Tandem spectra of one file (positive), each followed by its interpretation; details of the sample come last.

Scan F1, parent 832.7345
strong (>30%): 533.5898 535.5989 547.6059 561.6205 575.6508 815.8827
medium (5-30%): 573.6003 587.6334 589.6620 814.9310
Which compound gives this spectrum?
Ion formula probably C52H98NO6+. Class: Glycerolipids. (p = 0.78). Retention 69.8 min.
Assigned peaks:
575.6508 C41H83+
589.6620 C42H85+

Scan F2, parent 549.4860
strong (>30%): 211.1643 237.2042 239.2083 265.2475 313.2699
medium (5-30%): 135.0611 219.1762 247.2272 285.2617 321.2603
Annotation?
Ion formula C35H65O4+; adduct and structure open. This scan alone may not settle the call. Retention 70.0 min.

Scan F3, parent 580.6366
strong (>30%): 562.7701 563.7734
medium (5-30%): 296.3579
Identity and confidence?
Likely inorganic or metal-containing ion. This scan alone may not settle the call. (p = 0.78). Retention 70.1 min.

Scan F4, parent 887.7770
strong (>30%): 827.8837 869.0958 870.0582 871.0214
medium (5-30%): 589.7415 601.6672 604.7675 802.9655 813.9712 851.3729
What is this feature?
Ion formula probably C55H103N2O6+. This ion alone may not settle the call. Retention 70.1 min.

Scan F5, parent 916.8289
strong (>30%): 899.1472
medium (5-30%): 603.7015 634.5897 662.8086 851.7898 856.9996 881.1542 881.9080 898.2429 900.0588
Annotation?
Ion formula probably C58H110NO6+. Retention 70.2 min.

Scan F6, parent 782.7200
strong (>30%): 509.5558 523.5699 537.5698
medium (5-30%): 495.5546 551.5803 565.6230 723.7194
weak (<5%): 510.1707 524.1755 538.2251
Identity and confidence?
Ion formula probably C48H96NO6+. Retention 70.2 min.

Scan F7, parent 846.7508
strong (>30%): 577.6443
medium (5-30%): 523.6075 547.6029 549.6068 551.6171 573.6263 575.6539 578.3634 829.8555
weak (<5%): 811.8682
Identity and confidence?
Ion formula C53H100NO6+; adduct and structure open. This scan alone may not settle the call. Retention 70.6 min.

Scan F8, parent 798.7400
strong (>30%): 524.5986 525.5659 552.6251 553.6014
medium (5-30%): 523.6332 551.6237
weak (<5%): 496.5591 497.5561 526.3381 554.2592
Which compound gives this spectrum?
Ion formula probably C49H98NO6+. The selected precursor is its M+2 isotope peak. Retention 70.8 min.

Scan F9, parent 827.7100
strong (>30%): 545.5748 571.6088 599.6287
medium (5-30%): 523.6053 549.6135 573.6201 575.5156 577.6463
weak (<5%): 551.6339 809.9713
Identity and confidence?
Ion formula C51H96NaO6+; adduct and structure open. This scan alone may not settle the call. Retention 70.8 min.

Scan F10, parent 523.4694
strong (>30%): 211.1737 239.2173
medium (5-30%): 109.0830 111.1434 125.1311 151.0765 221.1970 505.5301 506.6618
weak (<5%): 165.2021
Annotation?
Ion formula C33H63O4+; adduct and structure open. This scan alone may not settle the call. Retention 70.9 min.

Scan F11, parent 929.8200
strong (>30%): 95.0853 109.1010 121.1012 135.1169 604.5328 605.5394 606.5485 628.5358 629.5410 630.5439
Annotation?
Ion formula probably C58H109N2O6+. This ion alone may not settle the call. (p = 0.60). Retention 71.3 min.
Assigned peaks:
95.0853 C7H11+
109.1010 C8H13+
121.1012 C9H13+
135.1169 C10H15+
605.5394 C38H71NO4+•
630.5439 C40H72NO4+

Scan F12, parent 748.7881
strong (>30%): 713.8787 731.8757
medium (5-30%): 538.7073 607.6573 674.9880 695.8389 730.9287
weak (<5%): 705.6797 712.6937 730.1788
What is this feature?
Ion formula probably C50H102NO2+. This scan alone may not settle the call. Much of the strong signal is not assigned to this ion. Retention 71.4 min.

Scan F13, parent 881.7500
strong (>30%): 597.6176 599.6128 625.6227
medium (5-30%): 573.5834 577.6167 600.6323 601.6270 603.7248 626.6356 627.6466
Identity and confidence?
Ion formula probably C55H102NaO6+. Retention 71.7 min.
Assigned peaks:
597.6176 C39H81O3+
599.6128 C42H79O+
625.6227 C42H82NaO+

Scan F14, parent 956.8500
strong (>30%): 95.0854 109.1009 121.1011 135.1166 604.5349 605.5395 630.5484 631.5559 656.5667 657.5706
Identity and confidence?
Ion formula probably C61H112NO6+. Class: Glycerolipids. The selected precursor is its M+2 isotope peak. (p = 0.85). Retention 71.8 min.

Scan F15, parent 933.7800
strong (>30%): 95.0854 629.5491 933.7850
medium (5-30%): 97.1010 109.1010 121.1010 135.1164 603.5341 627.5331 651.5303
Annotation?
Ion formula probably C59H106NaO6+. Retention 71.9 min.
Assigned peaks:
95.0854 C7H11+
97.1010 C7H13+
109.1010 C8H13+
121.1010 C9H13+
135.1164 C10H15+
933.7850 C59H106NaO6+ (precursor)

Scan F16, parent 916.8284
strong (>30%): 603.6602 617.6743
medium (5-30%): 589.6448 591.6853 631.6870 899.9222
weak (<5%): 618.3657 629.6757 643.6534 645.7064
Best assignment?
Ion formula probably C58H110NO6+. Much of the strong signal is not assigned to this ion. Retention 71.9 min.

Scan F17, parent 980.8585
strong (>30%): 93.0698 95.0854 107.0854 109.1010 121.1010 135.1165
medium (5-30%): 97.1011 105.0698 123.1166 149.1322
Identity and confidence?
Ion formula probably C63H114NO6+. Retention 71.9 min.
Assigned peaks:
93.0698 C7H9+
95.0854 C7H11+
97.1011 C7H13+
105.0698 C8H9+
107.0854 C8H11+
109.1010 C8H13+
121.1010 C9H13+
123.1166 C9H15+
135.1165 C10H15+
149.1322 C11H17+

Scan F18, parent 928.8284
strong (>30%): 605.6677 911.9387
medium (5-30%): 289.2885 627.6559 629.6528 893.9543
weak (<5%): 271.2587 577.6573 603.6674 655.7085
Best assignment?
Ion formula probably C59H110NO6+. Retention 72.1 min.

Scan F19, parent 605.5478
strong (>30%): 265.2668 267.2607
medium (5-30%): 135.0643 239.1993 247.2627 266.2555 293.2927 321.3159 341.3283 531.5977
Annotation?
Ion formula probably C39H73O4+. Retention 72.2 min.

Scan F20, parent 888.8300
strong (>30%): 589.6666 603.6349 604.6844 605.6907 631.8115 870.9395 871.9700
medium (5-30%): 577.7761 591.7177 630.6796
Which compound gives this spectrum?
Ion formula probably C57H110NO5+. This scan alone may not settle the call. Retention 72.5 min.

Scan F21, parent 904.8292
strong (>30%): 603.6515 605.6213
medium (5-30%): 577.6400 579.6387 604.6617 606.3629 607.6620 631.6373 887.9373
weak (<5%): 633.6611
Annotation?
Ion C57H110NO6+, likely [M+NH4]+ of C57H106O6; structure open. (p = 0.76). Retention 72.6 min.
Assigned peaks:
605.6213 C41H81O2+
631.6373 C43H83O2+

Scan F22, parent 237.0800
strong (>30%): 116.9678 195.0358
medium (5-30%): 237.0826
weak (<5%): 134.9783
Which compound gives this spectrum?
Reads as calcium adduct ion (CaC8H21O3S+). (p = 0.93). Retention 72.7 min.

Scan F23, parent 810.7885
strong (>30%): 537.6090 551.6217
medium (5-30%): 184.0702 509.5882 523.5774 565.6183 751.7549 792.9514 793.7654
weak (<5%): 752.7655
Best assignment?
Ion formula probably C51H104NO5+. This scan alone may not settle the call. Retention 72.7 min.

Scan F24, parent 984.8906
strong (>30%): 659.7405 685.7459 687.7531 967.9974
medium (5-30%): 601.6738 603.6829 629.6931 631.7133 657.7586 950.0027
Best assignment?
Ion formula probably C63H118NO6+. Retention 72.9 min.

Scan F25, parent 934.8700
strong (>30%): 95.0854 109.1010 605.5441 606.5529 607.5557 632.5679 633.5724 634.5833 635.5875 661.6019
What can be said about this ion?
Low-mass fragments fit 109.1010 C8H13+, 95.0854 C7H11+. Retention 72.9 min.

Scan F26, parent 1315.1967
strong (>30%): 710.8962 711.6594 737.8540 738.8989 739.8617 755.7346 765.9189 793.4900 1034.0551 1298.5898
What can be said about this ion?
Ion formula probably C90H156NO4+. This ion alone may not settle the call. Much of the strong signal is not assigned to this ion. Retention 72.9 min.

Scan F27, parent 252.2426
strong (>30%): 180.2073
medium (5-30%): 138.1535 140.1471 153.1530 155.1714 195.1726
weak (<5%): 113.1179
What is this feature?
Ion formula C15H30N3+; adduct and structure open. This scan alone may not settle the call. Much of the strong signal is not assigned to this ion. Retention 73.0 min.

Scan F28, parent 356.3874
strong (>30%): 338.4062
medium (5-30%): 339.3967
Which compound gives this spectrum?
Ion formula probably C23H50NO+. This scan alone may not settle the call. Much of the strong signal is not assigned to this ion. Retention 73.5 min.

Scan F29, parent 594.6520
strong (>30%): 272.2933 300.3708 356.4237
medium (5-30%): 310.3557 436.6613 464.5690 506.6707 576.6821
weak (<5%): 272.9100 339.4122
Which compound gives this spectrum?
Ion formula probably C40H84NO+. Retention 73.6 min.

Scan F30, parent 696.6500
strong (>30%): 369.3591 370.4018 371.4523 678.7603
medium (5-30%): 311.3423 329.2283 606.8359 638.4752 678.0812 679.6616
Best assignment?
Ion formula probably C43H86NO5+. Retention 73.7 min.

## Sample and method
Organism or sample type: Homo sapiens
Instrument: LTQ Orbitrap Velos
Sample: treatment: mock infection; material: primary human airway epithelial cells; method: lipidomics, positive mode, LTQ Orbitrap Velos, HSS T3 column; time: 48 h; extract: MPLEx chloroform/methanol, organic phase
Title: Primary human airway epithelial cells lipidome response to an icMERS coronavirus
